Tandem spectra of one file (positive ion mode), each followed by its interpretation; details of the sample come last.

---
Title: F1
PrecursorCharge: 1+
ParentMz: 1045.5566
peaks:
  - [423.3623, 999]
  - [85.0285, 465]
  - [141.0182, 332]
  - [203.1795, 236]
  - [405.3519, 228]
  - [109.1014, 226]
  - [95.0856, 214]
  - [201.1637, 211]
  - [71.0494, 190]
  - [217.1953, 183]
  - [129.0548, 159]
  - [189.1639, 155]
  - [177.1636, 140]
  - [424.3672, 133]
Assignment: Low-mass fragments fit 141.0182 C6H5O4+, 129.0548 C6H9O3+, 109.1014 C8H13+, 95.0856 C7H11+, 85.0285 C4H5O2+, 71.0494 C4H7O+. Elutes at 298 s.

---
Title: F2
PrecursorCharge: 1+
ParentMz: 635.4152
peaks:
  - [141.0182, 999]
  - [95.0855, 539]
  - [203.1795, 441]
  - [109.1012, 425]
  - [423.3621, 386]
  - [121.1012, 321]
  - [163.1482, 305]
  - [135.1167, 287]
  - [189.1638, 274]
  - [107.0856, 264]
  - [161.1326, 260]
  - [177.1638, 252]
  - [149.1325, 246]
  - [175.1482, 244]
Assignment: C36H59O9+; most likely C36H58O9 as [M+H]+. No structure assigned. Elutes at 299 s.
Possible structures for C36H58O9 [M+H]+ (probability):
soyasapogenol B 3-O-beta-glucuronide, CC1(C)CC(O)C2(C)CCC3(C)C(=CCC4C5(C)CCC(OC6OC(C(=O)O)C(O)C(O)C6O)C(C)(CO)C5CCC43C)C2C1 (0.17)
other (0.83)
Fragment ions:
95.0855 C7H11+
107.0856 C8H11+
109.1012 C8H13+
121.1012 C9H13+
135.1167 C10H15+
141.0182 C6H5O4+
149.1325 C11H17+
161.1326 C12H17+
163.1482 C12H19+
175.1482 C13H19+
177.1638 C13H21+
189.1638 C14H21+
203.1795 C15H23+
423.3621 C30H47O+

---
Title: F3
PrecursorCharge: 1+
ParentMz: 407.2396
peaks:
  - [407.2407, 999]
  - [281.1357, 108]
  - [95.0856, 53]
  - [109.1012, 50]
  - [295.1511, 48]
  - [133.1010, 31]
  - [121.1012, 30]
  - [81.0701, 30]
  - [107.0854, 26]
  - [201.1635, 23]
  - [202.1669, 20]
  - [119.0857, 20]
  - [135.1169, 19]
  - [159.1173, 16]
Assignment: Best ion formula, uncertain: C21H36NaO6+. Elutes at 301 s.
Fragment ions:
81.0701 C6H9+
95.0856 C7H11+
107.0854 C8H11+
109.1012 C8H13+
119.0857 C9H11+
121.1012 C9H13+
133.1010 C10H13+
135.1169 C10H15+
159.1173 C12H15+
201.1635 C15H21+
281.1357 C13H22NaO5+
295.1511 C14H24NaO5+
407.2407 C21H36NaO6+ (precursor)

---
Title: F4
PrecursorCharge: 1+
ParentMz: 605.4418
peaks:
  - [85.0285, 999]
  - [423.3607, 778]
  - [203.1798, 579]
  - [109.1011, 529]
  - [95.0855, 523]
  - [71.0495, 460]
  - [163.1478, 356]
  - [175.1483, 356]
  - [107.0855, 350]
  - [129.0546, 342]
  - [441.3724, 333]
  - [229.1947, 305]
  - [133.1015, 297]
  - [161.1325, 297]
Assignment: C36H61O7+; most likely C36H60O7 as [M+H]+. No structure assigned. Elutes at 301 s.
Fragment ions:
71.0495 C4H7O+
85.0285 C4H5O2+
95.0855 C7H11+
107.0855 C8H11+
109.1011 C8H13+
129.0546 C6H9O3+
133.1015 C10H13+
161.1325 C12H17+
163.1478 C12H19+
175.1483 C13H19+
203.1798 C15H23+
229.1947 C17H25+
423.3607 C30H47O+
441.3724 C30H49O2+

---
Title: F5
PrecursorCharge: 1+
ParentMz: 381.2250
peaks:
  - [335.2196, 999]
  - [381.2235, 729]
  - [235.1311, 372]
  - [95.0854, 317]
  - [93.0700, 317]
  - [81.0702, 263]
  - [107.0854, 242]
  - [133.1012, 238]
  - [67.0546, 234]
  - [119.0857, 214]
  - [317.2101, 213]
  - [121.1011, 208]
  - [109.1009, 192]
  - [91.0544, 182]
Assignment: Best ion formula, uncertain: C19H34NaO6+. Another ion of the same compound would help confirm this. Elutes at 302 s.
Fragment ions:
67.0546 C5H7+
81.0702 C6H9+
91.0544 C7H7+
93.0700 C7H9+
95.0854 C7H11+
107.0854 C8H11+
109.1009 C8H13+
119.0857 C9H11+
121.1011 C9H13+
133.1012 C10H13+
235.1311 C12H20NaO3+
335.2196 C18H32NaO4+ (CH2O2 lost)
381.2235 C19H34NaO6+ (precursor)

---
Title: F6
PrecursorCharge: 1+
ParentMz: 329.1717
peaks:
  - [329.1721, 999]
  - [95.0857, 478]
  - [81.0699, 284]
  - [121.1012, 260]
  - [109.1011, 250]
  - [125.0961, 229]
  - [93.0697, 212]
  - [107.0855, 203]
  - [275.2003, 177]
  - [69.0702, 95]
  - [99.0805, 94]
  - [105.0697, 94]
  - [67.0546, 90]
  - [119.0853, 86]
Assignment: Best ion formula, uncertain: C18H26NaO4+. Elutes at 303 s.
Fragment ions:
67.0546 C5H7+
69.0702 C5H9+
81.0699 C6H9+
93.0697 C7H9+
95.0857 C7H11+
99.0805 C6H11O+
105.0697 C8H9+
107.0855 C8H11+
109.1011 C8H13+
119.0853 C9H11+
121.1012 C9H13+
125.0961 C8H13O+
329.1721 C18H26NaO4+ (precursor)

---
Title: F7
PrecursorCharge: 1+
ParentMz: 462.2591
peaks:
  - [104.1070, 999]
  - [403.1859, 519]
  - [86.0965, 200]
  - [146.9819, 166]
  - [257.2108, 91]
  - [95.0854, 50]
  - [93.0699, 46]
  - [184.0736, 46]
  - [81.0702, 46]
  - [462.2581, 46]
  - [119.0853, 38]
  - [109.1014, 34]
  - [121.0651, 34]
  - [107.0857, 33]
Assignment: Probably LPC 12:0, C20H42NO7P, as [M+Na]+. Elutes at 304 s.
Fragment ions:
81.0702 C6H9+
86.0965 C5H12N+
93.0699 C7H9+
95.0854 C7H11+
104.1070 C5H14NO+
146.9819 C2H5NaO4P+
257.2108 C15H29O3+
403.1859 C17H33NaO7P+ (C3H9N lost)
462.2581 C20H42NNaO7P+ (precursor)

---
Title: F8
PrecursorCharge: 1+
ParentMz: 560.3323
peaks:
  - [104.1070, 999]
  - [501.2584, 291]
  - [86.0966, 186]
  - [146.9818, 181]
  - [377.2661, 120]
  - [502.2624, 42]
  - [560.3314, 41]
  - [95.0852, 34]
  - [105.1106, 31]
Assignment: Probably LPC 18:1;O, C26H52NO8P, as [M+Na]+. Elutes at 307 s.
Fragment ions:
86.0966 C5H12N+
104.1070 C5H14NO+
146.9818 C2H5NaO4P+
377.2661 C21H38NaO4+
501.2584 C23H43NaO8P+ (C3H9N lost)
560.3314 C26H52NNaO8P+ (precursor)

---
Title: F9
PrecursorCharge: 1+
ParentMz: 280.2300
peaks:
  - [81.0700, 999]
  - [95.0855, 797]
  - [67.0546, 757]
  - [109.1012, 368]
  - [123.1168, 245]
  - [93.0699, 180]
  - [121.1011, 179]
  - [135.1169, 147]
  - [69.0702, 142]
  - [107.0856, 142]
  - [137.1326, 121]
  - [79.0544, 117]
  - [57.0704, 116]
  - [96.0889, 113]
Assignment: Low-mass fragments fit 79.0544 C6H7+, 69.0702 C5H9+, 67.0546 C5H7+, 57.0704 C4H9+. Elutes at 307 s.

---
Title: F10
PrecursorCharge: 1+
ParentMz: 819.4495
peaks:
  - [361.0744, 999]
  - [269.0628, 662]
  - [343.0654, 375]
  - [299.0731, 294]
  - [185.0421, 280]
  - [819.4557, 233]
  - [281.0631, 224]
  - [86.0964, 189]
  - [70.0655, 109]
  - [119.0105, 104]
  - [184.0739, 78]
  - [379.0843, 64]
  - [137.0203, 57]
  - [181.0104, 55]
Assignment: Low-mass fragments fit 86.0964 C5H12N+, 70.0655 C4H8N+. Elutes at 308 s.

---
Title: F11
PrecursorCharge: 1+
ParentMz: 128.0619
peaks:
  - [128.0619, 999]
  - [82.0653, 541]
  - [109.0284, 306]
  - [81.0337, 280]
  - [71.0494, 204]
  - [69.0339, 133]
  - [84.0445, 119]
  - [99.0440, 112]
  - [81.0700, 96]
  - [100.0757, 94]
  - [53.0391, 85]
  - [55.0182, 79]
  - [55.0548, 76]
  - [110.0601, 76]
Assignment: Low-mass fragments fit 53.0391 C4H5+. Elutes at 308 s.

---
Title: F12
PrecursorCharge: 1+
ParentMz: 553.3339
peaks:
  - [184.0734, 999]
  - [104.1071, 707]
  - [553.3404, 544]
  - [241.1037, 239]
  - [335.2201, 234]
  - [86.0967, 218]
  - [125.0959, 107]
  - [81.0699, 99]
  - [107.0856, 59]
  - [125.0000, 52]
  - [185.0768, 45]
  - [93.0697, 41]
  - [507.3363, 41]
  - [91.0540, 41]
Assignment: Low-mass fragments fit 125.0959 C8H13O+, 107.0856 C8H11+, 104.1071 C5H14NO+, 86.0967 C5H12N+, 81.0699 C6H9+. Possible markers: 104.1071 (choline). Elutes at 309 s.

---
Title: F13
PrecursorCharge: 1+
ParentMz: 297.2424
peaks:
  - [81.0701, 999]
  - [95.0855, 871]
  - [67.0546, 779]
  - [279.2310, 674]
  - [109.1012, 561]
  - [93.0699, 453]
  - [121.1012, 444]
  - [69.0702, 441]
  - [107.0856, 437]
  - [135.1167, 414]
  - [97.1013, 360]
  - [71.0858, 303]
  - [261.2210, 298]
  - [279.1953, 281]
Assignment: Tentatively the lipid FA 18:1;O2 (C18H34O4, [M+H-H2O]+). Elutes at 309 s.
Fragment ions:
67.0546 C5H7+
69.0702 C5H9+
71.0858 C5H11+
81.0701 C6H9+
93.0699 C7H9+
95.0855 C7H11+
97.1013 C7H13+
107.0856 C8H11+
109.1012 C8H13+
121.1012 C9H13+
135.1167 C10H15+
261.2210 C18H29O+ (2 H2O lost)
279.2310 C18H31O2+ (H2O lost)

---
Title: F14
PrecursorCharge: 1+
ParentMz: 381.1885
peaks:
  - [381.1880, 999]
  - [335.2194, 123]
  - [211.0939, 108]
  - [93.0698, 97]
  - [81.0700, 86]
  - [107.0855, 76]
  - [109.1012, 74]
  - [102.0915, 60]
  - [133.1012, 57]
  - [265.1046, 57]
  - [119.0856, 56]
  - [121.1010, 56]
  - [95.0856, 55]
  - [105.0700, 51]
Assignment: Low-mass fragments fit 133.1012 C10H13+, 121.1010 C9H13+, 119.0856 C9H11+, 109.1012 C8H13+, 107.0855 C8H11+, 105.0700 C8H9+, 102.0915 C5H12NO+, 95.0856 C7H11+, 93.0698 C7H9+, 81.0700 C6H9+. Elutes at 310 s.

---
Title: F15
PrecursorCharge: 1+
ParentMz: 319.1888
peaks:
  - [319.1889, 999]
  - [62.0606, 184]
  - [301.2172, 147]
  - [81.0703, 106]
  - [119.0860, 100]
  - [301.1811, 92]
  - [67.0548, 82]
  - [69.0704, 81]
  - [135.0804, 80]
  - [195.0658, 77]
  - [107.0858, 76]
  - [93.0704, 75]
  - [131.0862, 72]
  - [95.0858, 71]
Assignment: Best ion formula, uncertain: C19H27O4+. This scan alone may not settle the call. Elutes at 311 s.
Possible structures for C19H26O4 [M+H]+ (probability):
Cohulupone, CC(C)=CCC1(CC=C(C)C)C(=O)C(=O)C(C(=O)C(C)C)C1=O (0.25)
CC(C)=CCCC(C)=CCC(C=O)=CCCC1=CC(=O)OC1O (0.09)
CC(C)=CCCC(C)=CCCC(C=O)=CCC1=CC(=O)OC1O (0.03)
other (0.63)
Fragment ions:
67.0548 C5H7+
69.0704 C5H9+
81.0703 C6H9+
93.0704 C7H9+
95.0858 C7H11+
107.0858 C8H11+
119.0860 C9H11+
131.0862 C10H11+
135.0804 C9H11O+
195.0658 C10H11O4+
319.1889 C19H27O4+ (precursor)

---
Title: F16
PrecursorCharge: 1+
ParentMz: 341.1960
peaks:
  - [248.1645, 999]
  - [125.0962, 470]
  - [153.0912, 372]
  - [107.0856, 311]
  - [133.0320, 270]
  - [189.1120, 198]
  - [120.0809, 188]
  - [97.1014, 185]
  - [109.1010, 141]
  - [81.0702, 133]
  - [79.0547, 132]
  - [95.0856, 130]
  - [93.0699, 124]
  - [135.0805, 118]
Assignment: Low-mass fragments fit 153.0912 C9H13O2+, 135.0805 C9H11O+, 125.0962 C8H13O+, 120.0809 C8H10N+, 109.1010 C8H13+, 107.0856 C8H11+, 97.1014 C7H13+, 95.0856 C7H11+, 93.0699 C7H9+, 81.0702 C6H9+, 79.0547 C6H7+. Possible markers: 120.0809 (phenylalanine immonium). Elutes at 311 s.

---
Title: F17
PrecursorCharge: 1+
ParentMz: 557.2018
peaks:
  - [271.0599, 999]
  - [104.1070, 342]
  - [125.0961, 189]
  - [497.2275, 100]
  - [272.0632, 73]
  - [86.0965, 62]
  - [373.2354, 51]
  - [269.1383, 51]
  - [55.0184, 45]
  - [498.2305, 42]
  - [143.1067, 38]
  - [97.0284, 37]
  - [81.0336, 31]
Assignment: Low-mass fragments fit 125.0961 C8H13O+, 104.1070 C5H14NO+, 86.0965 C5H12N+. Possible markers: 104.1070 (choline). Elutes at 311 s.

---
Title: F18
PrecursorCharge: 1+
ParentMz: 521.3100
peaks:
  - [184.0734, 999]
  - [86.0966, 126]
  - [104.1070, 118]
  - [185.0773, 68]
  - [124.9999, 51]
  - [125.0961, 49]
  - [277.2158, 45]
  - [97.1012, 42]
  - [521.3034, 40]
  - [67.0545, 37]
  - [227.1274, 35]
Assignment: Low-mass fragments fit 104.1070 C5H14NO+, 86.0966 C5H12N+. Elutes at 312 s.

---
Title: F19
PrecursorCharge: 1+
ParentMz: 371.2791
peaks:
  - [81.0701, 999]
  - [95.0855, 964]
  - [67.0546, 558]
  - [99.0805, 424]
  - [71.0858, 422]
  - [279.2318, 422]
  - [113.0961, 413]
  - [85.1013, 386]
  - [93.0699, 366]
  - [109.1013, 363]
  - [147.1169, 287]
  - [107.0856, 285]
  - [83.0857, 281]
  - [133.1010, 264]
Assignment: C21H39O5+; most likely C21H38O5 as [M+H]+. No structure assigned. Elutes at 312 s.
Fragment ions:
67.0546 C5H7+
71.0858 C5H11+
81.0701 C6H9+
83.0857 C6H11+
85.1013 C6H13+
93.0699 C7H9+
95.0855 C7H11+
99.0805 C6H11O+
107.0856 C8H11+
109.1013 C8H13+
113.0961 C7H13O+
133.1010 C10H13+
147.1169 C11H15+
279.2318 C18H31O2+ (C3H8O3 lost)

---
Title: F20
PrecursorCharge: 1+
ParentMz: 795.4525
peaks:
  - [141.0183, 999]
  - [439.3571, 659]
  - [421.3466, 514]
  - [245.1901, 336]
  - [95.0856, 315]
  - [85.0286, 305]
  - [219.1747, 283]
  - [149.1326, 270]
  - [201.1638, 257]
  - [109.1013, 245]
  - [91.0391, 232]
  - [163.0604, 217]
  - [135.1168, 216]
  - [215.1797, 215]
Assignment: C42H67O14+; most likely C42H66O14 as [M+H]+. No structure assigned. Elutes at 313 s.
Possible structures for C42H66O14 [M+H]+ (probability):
CC1(C)CC(=O)C2(C)CCC3(C)C(=CCC4C5(C)CCC(OC6OC(C(=O)O)C(O)C(O)C6OC6OC(CO)C(O)C(O)C6O)C(C)(CO)C5CCC43C)C2C1 (0.14)
other (0.86)
Fragment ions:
85.0286 C4H5O2+
91.0391 C3H7O3+
95.0856 C7H11+
109.1013 C8H13+
135.1168 C10H15+
141.0183 C6H5O4+
149.1326 C11H17+
163.0604 C6H11O5+
201.1638 C15H21+
215.1797 C16H23+
219.1747 C15H23O+
245.1901 C17H25O+
421.3466 C30H45O+
439.3571 C30H47O2+

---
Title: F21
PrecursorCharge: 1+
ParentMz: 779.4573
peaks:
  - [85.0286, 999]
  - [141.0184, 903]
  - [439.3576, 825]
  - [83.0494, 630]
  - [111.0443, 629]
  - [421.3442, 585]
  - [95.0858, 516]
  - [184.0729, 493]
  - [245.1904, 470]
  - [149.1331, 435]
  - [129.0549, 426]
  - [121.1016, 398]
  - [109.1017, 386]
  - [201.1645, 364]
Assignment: Low-mass fragments fit 141.0184 C6H5O4+, 129.0549 C6H9O3+, 121.1016 C9H13+, 111.0443 C6H7O2+, 109.1017 C8H13+, 95.0858 C7H11+, 85.0286 C4H5O2+, 83.0494 C5H7O+. Elutes at 313 s.

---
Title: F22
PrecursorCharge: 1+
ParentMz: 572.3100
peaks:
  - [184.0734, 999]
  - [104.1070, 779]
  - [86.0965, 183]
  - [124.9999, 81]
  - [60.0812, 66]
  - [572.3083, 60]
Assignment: Low-mass fragments fit 104.1070 C5H14NO+, 86.0965 C5H12N+, 60.0812 C3H10N+. Possible markers: 104.1070 (choline). Elutes at 314 s.

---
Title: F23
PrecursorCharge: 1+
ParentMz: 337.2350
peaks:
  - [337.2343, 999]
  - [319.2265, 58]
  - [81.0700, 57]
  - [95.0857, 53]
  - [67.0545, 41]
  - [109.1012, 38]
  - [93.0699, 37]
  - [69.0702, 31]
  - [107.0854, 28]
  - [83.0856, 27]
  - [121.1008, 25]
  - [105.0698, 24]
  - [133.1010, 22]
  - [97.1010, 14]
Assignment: Low-mass fragments fit 133.1010 C10H13+, 121.1008 C9H13+, 109.1012 C8H13+, 107.0854 C8H11+, 105.0698 C8H9+, 97.1010 C7H13+, 95.0857 C7H11+, 93.0699 C7H9+, 83.0856 C6H11+, 81.0700 C6H9+, 69.0702 C5H9+, 67.0545 C5H7+. Elutes at 315 s.

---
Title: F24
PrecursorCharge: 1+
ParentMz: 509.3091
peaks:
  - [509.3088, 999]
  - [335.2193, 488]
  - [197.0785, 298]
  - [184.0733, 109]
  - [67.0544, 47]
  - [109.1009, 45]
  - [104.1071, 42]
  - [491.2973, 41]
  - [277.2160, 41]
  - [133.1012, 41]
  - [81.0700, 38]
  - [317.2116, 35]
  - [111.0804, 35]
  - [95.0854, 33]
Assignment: Low-mass fragments fit 133.1012 C10H13+, 111.0804 C7H11O+, 109.1009 C8H13+, 104.1071 C5H14NO+, 95.0854 C7H11+, 81.0700 C6H9+, 67.0544 C5H7+. Elutes at 315 s.

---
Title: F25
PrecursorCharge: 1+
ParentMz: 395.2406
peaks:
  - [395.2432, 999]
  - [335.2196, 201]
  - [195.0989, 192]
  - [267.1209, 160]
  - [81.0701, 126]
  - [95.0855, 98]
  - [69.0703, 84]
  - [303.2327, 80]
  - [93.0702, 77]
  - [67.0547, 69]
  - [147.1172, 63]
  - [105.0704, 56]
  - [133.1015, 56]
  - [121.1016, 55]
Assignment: Neutral losses: C2H4O2 to 335.2196. Low-mass fragments fit 147.1172 C11H15+, 133.1015 C10H13+, 121.1016 C9H13+, 105.0704 C8H9+, 95.0855 C7H11+, 93.0702 C7H9+, 81.0701 C6H9+, 69.0703 C5H9+, 67.0547 C5H7+. Elutes at 316 s.

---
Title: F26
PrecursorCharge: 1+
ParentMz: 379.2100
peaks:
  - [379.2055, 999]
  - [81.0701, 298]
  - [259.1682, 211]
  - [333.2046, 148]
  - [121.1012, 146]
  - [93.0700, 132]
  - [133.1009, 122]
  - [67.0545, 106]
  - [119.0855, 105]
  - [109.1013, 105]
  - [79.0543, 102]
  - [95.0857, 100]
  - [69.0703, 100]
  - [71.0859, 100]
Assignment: Neutral losses: CH2O2 to 333.2046. Low-mass fragments fit 133.1009 C10H13+, 121.1012 C9H13+, 119.0855 C9H11+, 109.1013 C8H13+, 95.0857 C7H11+, 93.0700 C7H9+, 81.0701 C6H9+, 79.0543 C6H7+, 71.0859 C5H11+, 69.0703 C5H9+, 67.0545 C5H7+. Elutes at 318 s.

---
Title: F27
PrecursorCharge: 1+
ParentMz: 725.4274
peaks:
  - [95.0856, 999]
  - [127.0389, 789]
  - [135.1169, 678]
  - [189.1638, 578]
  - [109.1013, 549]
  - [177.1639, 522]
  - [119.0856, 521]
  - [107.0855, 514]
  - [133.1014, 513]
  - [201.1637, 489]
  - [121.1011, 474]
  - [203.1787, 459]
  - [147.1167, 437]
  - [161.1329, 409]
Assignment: Formula candidates: C42H61O10+ 0.15. Low-mass fragments fit 161.1329 C12H17+, 147.1167 C11H15+, 135.1169 C10H15+, 133.1014 C10H13+, 127.0389 C6H7O3+, 121.1011 C9H13+, 119.0856 C9H11+, 109.1013 C8H13+, 107.0855 C8H11+, 95.0856 C7H11+. Elutes at 318 s.

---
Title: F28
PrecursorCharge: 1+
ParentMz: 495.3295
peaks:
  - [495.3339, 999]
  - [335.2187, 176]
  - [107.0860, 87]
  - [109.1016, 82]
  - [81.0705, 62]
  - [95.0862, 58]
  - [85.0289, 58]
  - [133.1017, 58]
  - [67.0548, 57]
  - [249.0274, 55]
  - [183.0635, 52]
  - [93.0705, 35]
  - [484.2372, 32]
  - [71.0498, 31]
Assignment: Low-mass fragments fit 133.1017 C10H13+, 109.1016 C8H13+, 107.0860 C8H11+, 85.0289 C4H5O2+, 67.0548 C5H7+. Elutes at 319 s.

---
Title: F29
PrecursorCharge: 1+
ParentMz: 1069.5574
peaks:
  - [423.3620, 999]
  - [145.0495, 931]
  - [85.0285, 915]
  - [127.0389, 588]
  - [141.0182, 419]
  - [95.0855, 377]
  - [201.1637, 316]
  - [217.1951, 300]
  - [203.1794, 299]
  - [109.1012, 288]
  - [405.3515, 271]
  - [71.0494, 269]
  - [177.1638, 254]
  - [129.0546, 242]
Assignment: Likely Soyasaponin bg, CC1=C(O)C(=O)CC(OC2CC(C)(C)CC3C4=CCC5C6(C)CCC(OC7OC(C(=O)O)C(O)C(O)C7OC7OC(CO)C(O)C(O)C7OC7OC(C)C(O)C(O)C7O)C(C)(CO)C6CCC5(C)C4(C)CCC23C)O1 or a close isomer (C54H84O21, [M+H]+). Elutes at 319 s.
Possible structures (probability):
Soyasaponin bg, CC1=C(O)C(=O)CC(OC2CC(C)(C)CC3C4=CCC5C6(C)CCC(OC7OC(C(=O)O)C(O)C(O)C7OC7OC(CO)C(O)C(O)C7OC7OC(C)C(O)C(O)C7O)C(C)(CO)C6CCC5(C)C4(C)CCC23C)O1 as [M+H]+ (0.21)
Primulic acid, CC1OC(OC2C(OC3CCC4(C)C(CCC5(C)C4CC=C4C6CC(C)(C)CCC6(CO)C(O)CC45C)C3(C)C)OC(C(=O)O)C(OC3OC(COC4OC(CO)C(O)C(O)C4O)C(O)C(O)C3O)C2O)C(O)C(O)C1O as [M+H-2H2O]+ (0.03)
other (0.76)
Fragment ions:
71.0494 C4H7O+
85.0285 C4H5O2+
95.0855 C7H11+
109.1012 C8H13+
127.0389 C6H7O3+
129.0546 C6H9O3+
141.0182 C6H5O4+
145.0495 C6H9O4+
177.1638 C13H21+
201.1637 C15H21+
203.1794 C15H23+
217.1951 C16H25+
405.3515 C30H45+
423.3620 C30H47O+

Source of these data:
Source given for the study: C57BL/6N
Acquired on: Q Exactive
Method: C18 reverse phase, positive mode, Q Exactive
Extract: methanol-water (1:1)
Latitude and longitude as deposited: 42.06 N, 87.67 W
Time: surgery
Material: control food
Project: ONR Primary - Stool
Repository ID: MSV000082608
